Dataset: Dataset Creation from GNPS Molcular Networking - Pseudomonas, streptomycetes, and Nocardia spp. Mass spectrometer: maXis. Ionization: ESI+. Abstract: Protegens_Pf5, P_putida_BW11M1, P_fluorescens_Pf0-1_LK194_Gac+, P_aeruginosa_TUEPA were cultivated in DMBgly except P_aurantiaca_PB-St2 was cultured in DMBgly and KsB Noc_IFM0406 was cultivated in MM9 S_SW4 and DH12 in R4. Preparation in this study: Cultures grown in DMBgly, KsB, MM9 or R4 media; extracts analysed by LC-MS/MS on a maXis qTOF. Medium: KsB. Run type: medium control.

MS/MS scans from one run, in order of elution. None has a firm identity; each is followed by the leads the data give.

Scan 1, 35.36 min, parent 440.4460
strong (>30%): 212.2380 [C14H30N+] 226.2536 [C15H32N+] 380.4260 [C26H54N+ (C2H4O2 lost)]
medium (5-30%): 58.0650 [C3H8N+] 69.0698 [C5H9+] 71.0854 [C5H11+] 85.1013 [C6H13+] 213.2407 227.2565 381.4297
weak (<5%): 240.2697 [C16H34N+]
Likely formula C28H57NO2 ([M+H]+, ion C28H58NO2+). (p = 0.90)

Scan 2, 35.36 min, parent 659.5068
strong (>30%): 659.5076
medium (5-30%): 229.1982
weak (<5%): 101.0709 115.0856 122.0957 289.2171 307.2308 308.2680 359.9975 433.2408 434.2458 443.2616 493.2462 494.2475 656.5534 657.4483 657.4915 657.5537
Tentative composition C35H72NaO9+. Another ion of the same compound would help confirm this.

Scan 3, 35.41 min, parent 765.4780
strong (>30%): 181.1226 [C11H17O2+] 185.1173 [C10H17O3+] 199.1329 [C11H19O3+]
medium (5-30%): 87.0439 [C4H7O2+] 89.0600 125.0958 [C8H13O+] 167.1072 [C10H15O2+] 182.1258 199.9655 200.1368 202.9587 203.1289 [C10H19O4+] 229.1988 259.0231 [C13H7O6+] 315.0842 347.2206 365.2310 383.2457
Tentatively Dinactin, CCC1CC2CCC(O2)C(C)C(=O)OC(C)CC2CCC(O2)C(C)C(=O)OC(CC)CC2CCC(O2)C(C)C(=O)OC(C)CC2CCC(O2)C(C)C(=O)O1 (C42H68O12, [M+H]+). Likely class: Macrolides and analogues. (p = 0.53).
Possible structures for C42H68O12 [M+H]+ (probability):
  Dinactin, CCC1CC2CCC(O2)C(C)C(=O)OC(C)CC2CCC(O2)C(C)C(=O)OC(CC)CC2CCC(O2)C(C)C(=O)OC(C)CC2CCC(O2)C(C)C(=O)O1 (0.70)
  other (0.30)

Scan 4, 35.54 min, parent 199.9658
strong (>30%): 165.9778 [C7H4NS2+ (H2S lost)] 166.9861 [C7H5NS2+•] 199.9664 [C7H6NS3+ precursor]
medium (5-30%): 88.0214 91.0538 167.9884 168.9814
weak (<5%): 181.1162 198.1302
Likely formula C7H5NS3 ([M+H]+, ion C7H6NS3+). The call may need more than this one scan. (p = 0.70).
Possible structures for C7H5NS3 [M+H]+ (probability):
  2-(disulfanyl)-1,3-benzothiazole, SSc1nc2ccccc2s1 (0.27)
  other (0.73)

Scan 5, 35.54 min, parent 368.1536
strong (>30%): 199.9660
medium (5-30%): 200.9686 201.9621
Tentative composition C19H30NS3+. Some main peaks are unassigned, so the spectrum may be mixed.

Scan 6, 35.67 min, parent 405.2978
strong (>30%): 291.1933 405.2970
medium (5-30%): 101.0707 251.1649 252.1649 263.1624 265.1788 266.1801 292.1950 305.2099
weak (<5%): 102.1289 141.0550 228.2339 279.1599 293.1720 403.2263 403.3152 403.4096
By mass alone: 141.0550 C7H9O3+, 101.0707 C4H9N2O+. Formula candidates: C23H42NaO4+ (score 0.10, explains 54%).

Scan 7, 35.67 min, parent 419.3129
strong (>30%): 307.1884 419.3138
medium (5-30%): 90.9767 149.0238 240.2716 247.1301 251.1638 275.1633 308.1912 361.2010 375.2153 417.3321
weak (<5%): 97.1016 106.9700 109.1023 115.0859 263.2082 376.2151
Tentative composition C24H44NaO4+.

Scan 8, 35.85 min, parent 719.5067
strong (>30%): 719.5084 [C40H72NaO9+ precursor]
weak (<5%): 59.0493 [C3H7O+] 71.0852 [C5H11+] 85.1012 [C6H13+] 115.1113 [C7H15O+] 117.0916 [C6H13O2+] 127.1480 [C9H19+] 227.2006 [C14H27O2+] 228.2049 324.3259 327.2354 337.2558 341.3417 [C22H45O2+] 412.2856 413.2874 716.5408 717.5085 717.5488
Composition C40H72NaO9+; not identified further. Likely class: Benzene and substituted derivatives. Another ion of the same compound would help confirm this. (p = 0.94)

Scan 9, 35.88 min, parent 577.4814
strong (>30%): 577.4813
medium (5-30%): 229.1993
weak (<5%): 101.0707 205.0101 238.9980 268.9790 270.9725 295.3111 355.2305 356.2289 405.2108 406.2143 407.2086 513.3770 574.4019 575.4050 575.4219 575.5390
By mass alone: 101.0707 C4H9N2O+.

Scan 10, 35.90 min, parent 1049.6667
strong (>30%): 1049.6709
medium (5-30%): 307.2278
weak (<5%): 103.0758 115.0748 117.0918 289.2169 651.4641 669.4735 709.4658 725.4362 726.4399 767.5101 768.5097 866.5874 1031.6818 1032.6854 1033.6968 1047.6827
By mass alone: 117.0918 C6H13O2+, 103.0758 C5H11O2+.

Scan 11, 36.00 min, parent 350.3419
strong (>30%): 350.3424 [C23H44NO+ precursor]
medium (5-30%): 86.0967 [C5H12N+] 112.0759 [C6H10NO+] 270.2798 [C17H36NO+ (C6H8 lost)]
weak (<5%): 69.0698 [C5H9+] 84.0806 [C5H10N+] 87.1004 113.0789 154.1234 [C9H16NO+] 168.1396 [C10H18NO+] 182.1548 [C11H20NO+] 196.1698 [C12H22NO+] 210.1848 [C13H24NO+] 224.2011 [C14H26NO+] 252.2327 [C16H30NO+ (C7H14 lost)] 266.2491 [C17H32NO+ (C6H12 lost)] 271.2829 294.2791 [C19H36NO+ (C4H8 lost)]
A weak lead: FA 18:1 amide of piperidine, C23H43NO, [M+H]+. (p = 0.62)

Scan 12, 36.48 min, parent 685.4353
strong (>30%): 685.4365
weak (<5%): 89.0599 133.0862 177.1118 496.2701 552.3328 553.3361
Tentative composition C42H63NaO4P+. Another ion of the same compound would help confirm this.

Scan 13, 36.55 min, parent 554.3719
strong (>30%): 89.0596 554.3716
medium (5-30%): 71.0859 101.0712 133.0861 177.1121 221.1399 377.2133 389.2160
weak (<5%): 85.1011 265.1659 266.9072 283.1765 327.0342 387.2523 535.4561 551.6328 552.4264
By mass alone: 133.0861 C6H13O3+, 101.0712 C4H9N2O+, 89.0596 C4H9O2+, 85.1011 C6H13+, 71.0859 C5H11+.

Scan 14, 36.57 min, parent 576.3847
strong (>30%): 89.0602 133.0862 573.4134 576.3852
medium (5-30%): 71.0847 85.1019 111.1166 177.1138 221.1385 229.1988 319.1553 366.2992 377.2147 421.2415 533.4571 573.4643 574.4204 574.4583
By mass alone: 133.0862 C6H13O3+, 111.1166 C8H15+, 89.0602 C4H9O2+, 85.1019 C6H13+.

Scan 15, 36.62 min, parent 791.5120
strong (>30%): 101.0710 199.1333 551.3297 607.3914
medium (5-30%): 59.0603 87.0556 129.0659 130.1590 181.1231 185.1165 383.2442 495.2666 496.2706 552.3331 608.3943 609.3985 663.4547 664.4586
By mass alone: 130.1590 C8H20N+, 129.0659 C5H9N2O2+, 101.0710 C4H9N2O+, 87.0556 C3H7N2O+, 59.0603 C2H7N2+.
